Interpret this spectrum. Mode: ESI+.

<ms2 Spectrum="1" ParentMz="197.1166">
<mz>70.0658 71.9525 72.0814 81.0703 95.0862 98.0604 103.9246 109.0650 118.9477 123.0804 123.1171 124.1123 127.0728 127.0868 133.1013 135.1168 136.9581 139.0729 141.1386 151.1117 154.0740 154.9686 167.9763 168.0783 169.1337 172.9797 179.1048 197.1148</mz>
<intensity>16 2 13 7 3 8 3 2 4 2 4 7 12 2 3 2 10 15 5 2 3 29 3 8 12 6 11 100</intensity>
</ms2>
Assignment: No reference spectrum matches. No formula scored well. Losses from the precursor: CH2O2 + H2O to 133.1013, C2H2O3 to 123.1171. Low-mass fragments fit 151.1117 C10H15O+, 135.1168 C10H15+, 133.1013 C10H13+, 127.0868 C6H11N2O+, 124.1123 C8H14N+, 123.1171 C9H15+, 123.0804 C8H11O+, 109.0650 C7H9O+, 95.0862 C7H11+, 81.0703 C6H9+, 72.0814 C4H10N+. RT = 3.0 min

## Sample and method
Species named by the depositors: Streptomyces
Acquired on: Q Exactive
Extract: methanol
Project: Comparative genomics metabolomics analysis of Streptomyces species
